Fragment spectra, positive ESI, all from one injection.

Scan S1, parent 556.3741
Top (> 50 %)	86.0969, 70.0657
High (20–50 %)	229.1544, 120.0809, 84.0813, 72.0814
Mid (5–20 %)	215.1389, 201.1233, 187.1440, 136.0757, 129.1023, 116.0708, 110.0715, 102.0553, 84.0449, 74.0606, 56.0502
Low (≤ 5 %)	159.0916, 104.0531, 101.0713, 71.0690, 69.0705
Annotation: Tentative composition C27H50N5O7+. Confidence 0.88. RT = 146 s.
Peak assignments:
m/z 229.1544 C11H21N2O3+
m/z 215.1389 C10H19N2O3+
m/z 201.1233 C9H17N2O3+
m/z 187.1440 C9H19N2O2+
m/z 159.0916 C10H11N2+
m/z 136.0757 C8H10NO+
m/z 129.1023 C6H13N2O+
m/z 120.0809 C8H10N+
m/z 116.0708 C5H10NO2+
m/z 110.0715 C5H8N3+
m/z 102.0553 C4H8NO2+
m/z 101.0713 C4H9N2O+
m/z 86.0969 C5H12N+
m/z 84.0813 C5H10N+
m/z 84.0449 C4H6NO+
m/z 74.0606 C3H8NO+
m/z 72.0814 C4H10N+
m/z 70.0657 C4H8N+
m/z 69.0705 C5H9+
m/z 56.0502 C3H6N+

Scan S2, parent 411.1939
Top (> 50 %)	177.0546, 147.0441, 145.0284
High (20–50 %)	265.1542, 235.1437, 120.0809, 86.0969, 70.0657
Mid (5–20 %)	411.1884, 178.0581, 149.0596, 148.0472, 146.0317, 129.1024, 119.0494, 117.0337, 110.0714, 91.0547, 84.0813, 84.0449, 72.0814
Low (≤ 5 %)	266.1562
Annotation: [M+H]+ of C23H26N2O5, probably COc1cc(C=CC(=O)NCCCCNC(=O)C=Cc2ccc(O)cc2)ccc1O. Likely class: Cinnamic acids and derivatives. Confidence 0.70. RT = 149 s.
Structure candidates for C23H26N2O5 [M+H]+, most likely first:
COc1cc(C=CC(=O)NCCCCNC(=O)C=Cc2ccc(O)cc2)ccc1O 0.70
Coumaroyl feruloylputrescine, COc1cc(C=CC(=O)N(CCCCN)C(=O)C=Cc2ccc(O)cc2)ccc1O 0.04
none of these 0.26
Peak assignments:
m/z 411.1884 precursor
m/z 265.1542 C14H21N2O3+
m/z 235.1437 C13H19N2O2+
m/z 177.0546 C10H9O3+ feruloyl acylium
m/z 149.0596 C9H9O2+
m/z 147.0441 C9H7O2+ coumaroyl acylium
m/z 145.0284 C9H5O2+
m/z 129.1024 C6H13N2O+
m/z 120.0809 C8H10N+
m/z 119.0494 C8H7O+
m/z 117.0337 C8H5O+
m/z 91.0547 C7H7+ benzyl/tropylium
m/z 86.0969 C5H12N+
m/z 84.0813 C5H10N+
m/z 84.0449 C4H6NO+
m/z 72.0814 C4H10N+
m/z 70.0657 C4H8N+

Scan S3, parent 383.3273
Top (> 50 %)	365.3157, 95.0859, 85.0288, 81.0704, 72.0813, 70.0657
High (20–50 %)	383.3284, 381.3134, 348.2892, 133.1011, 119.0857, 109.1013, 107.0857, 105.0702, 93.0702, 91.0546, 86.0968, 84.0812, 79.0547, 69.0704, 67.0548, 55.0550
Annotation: Likely formula C22H42N2O3 ([M+H]+, ion C22H43N2O3+). A better scan would help confirm this. Confidence 0.92. RT = 158 s.
Peak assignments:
m/z 383.3284 precursor
m/z 365.3157 C22H41N2O2+ (H2O lost)
m/z 348.2892 C22H38NO2+ (H2O + NH3 lost)
m/z 133.1011 C10H13+
m/z 119.0857 C9H11+
m/z 109.1013 C8H13+
m/z 107.0857 C8H11+
m/z 105.0702 C8H9+
m/z 95.0859 C7H11+
m/z 93.0702 C7H9+
m/z 91.0546 C7H7+
m/z 86.0968 C5H12N+
m/z 85.0288 C4H5O2+
m/z 84.0812 C5H10N+
m/z 81.0704 C6H9+
m/z 79.0547 C6H7+
m/z 72.0813 C4H10N+
m/z 70.0657 C4H8N+
m/z 69.0704 C5H9+
m/z 67.0548 C5H7+
m/z 55.0550 C4H7+

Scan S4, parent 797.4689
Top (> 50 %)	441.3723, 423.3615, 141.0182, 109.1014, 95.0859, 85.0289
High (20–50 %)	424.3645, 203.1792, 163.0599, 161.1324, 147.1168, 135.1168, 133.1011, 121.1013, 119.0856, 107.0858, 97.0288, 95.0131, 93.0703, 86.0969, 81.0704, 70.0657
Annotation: By mass alone: 161.1324 C12H17+, 147.1168 C11H15+, 135.1168 C10H15+, 133.1011 C10H13+, 121.1013 C9H13+, 119.0856 C9H11+, 109.1014 C8H13+, 107.0858 C8H11+, 97.0288 C5H5O2+, 95.0859 C7H11+, 95.0131 C5H3O2+, 93.0703 C7H9+, 86.0969 C5H12N+, 85.0289 C4H5O2+, 81.0704 C6H9+, 70.0657 C4H8N+. RT = 161 s

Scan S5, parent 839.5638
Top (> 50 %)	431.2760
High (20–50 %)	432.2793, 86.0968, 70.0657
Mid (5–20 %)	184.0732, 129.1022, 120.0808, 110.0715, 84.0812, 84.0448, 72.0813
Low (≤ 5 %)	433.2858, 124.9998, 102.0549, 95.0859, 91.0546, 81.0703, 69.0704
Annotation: By mass alone: 120.0808 C8H10N+, 110.0715 C5H8N3+, 86.0968 C5H12N+, 84.0812 C5H10N+, 84.0448 C4H6NO+, 72.0813 C4H10N+, 70.0657 C4H8N+. RT = 163 s

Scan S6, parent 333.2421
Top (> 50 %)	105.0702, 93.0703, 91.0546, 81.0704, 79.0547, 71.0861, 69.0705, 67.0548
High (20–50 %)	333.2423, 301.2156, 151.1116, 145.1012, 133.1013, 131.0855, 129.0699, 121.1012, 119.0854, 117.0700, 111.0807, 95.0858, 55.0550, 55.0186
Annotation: Tentatively the lipid FA 20:5;O methyl ester (C21H32O3, [M+H]+). Confidence 0.55. RT = 191 s.
Peak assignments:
m/z 333.2423 precursor
m/z 301.2156 C20H29O2+ (CH4O lost)
m/z 151.1116 C10H15O+
m/z 145.1012 C11H13+
m/z 133.1013 C10H13+
m/z 131.0855 C10H11+
m/z 129.0699 C10H9+
m/z 121.1012 C9H13+
m/z 119.0854 C9H11+
m/z 117.0700 C9H9+
m/z 111.0807 C7H11O+
m/z 105.0702 C8H9+
m/z 95.0858 C7H11+
m/z 93.0703 C7H9+
m/z 91.0546 C7H7+
m/z 81.0704 C6H9+
m/z 79.0547 C6H7+
m/z 71.0861 C5H11+
m/z 69.0705 C5H9+
m/z 67.0548 C5H7+
m/z 55.0550 C4H7+
m/z 55.0186 C3H3O+

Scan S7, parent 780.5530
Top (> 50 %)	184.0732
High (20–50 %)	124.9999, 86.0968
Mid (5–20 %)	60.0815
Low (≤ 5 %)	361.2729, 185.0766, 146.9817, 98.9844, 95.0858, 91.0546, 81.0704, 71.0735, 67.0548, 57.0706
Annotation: Tentatively the lipid PC 36:5 (C44H78NO8P, [M+H]+). Confidence 0.68. RT = 223 s.
Peak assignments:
m/z 184.0732 C5H15NO4P+
m/z 124.9999 C2H6O4P+
m/z 86.0968 C5H12N+
m/z 60.0815 C3H10N+

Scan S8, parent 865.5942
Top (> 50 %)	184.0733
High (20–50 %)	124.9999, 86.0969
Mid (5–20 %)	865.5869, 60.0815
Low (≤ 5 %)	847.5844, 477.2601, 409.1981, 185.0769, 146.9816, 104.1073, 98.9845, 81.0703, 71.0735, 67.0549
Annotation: By mass alone: 86.0969 C5H12N+, 60.0815 C3H10N+. RT = 246 s

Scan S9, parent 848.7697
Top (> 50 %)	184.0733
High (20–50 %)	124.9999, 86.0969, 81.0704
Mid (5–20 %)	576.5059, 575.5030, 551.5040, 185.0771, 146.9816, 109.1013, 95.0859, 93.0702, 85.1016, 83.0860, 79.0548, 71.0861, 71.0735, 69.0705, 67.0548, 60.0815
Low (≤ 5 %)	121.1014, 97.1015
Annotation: By mass alone: 109.1013 C8H13+, 95.0859 C7H11+, 93.0702 C7H9+, 86.0969 C5H12N+, 85.1016 C6H13+, 83.0860 C6H11+, 81.0704 C6H9+, 79.0548 C6H7+, 71.0861 C5H11+, 69.0705 C5H9+, 67.0548 C5H7+, 60.0815 C3H10N+. RT = 314 s

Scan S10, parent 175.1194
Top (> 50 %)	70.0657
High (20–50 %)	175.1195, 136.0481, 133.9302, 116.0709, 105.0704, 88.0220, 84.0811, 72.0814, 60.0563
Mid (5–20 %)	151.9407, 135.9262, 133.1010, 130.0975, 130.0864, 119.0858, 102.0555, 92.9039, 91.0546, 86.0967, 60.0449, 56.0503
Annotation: Tentatively Arginine, NC(N)=NCCCC(N)C(=O)O (C6H14N4O2, [M+H]+). Likely class: Carboxylic acids and derivatives. Confidence 0.58. RT = 342 s.
Structure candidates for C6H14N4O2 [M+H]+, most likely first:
Arginine, NC(N)=NCCCC(N)C(=O)O 0.58
none of these 0.42
Peak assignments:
m/z 175.1195 precursor
m/z 130.0975 C5H12N3O+ (CH3NO lost)
m/z 116.0709 C5H10NO2+ (CH5N3 lost)
m/z 102.0555 C4H8NO2+ (C2H7N3 lost)
m/z 86.0967 C5H12N+ (CH3N3O2 lost)
m/z 84.0811 C5H10N+ (CH5N3O2 lost)
m/z 72.0814 C4H10N+
m/z 70.0657 C4H8N+
m/z 60.0449 C2H6NO+
m/z 56.0503 C3H6N+

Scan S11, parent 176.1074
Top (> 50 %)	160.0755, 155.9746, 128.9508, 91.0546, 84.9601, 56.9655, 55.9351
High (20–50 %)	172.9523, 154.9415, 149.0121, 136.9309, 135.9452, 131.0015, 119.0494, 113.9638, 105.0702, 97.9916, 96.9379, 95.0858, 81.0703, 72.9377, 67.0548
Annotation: Tentative composition C11H14NO+. Some main peaks are unassigned, so the spectrum may be mixed. RT = 386 s

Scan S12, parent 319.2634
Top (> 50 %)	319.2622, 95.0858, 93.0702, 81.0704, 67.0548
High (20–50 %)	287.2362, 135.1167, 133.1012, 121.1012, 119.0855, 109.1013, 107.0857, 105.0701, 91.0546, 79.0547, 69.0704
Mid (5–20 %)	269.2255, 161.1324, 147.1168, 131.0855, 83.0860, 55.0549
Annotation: Tentatively the lipid FA 20:3;O methyl ester (C21H36O3, [M+H-H2O]+). Confidence 0.74. RT = 450 s.
Peak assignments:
m/z 319.2622 precursor
m/z 161.1324 C12H17+
m/z 147.1168 C11H15+
m/z 135.1167 C10H15+
m/z 133.1012 C10H13+
m/z 131.0855 C10H11+
m/z 121.1012 C9H13+
m/z 119.0855 C9H11+
m/z 109.1013 C8H13+
m/z 107.0857 C8H11+
m/z 105.0701 C8H9+
m/z 95.0858 C7H11+
m/z 93.0702 C7H9+
m/z 91.0546 C7H7+
m/z 83.0860 C6H11+
m/z 81.0704 C6H9+
m/z 79.0547 C6H7+
m/z 69.0704 C5H9+
m/z 67.0548 C5H7+
m/z 55.0549 C4H7+

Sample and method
Species: Mus musculus
Mass spectrometer: Q Exactive Plus
Health: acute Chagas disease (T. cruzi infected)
Intestine segment position: B
Treatment: vehicle
Material: large intestine tissue
Time: 10 days of treatment
Data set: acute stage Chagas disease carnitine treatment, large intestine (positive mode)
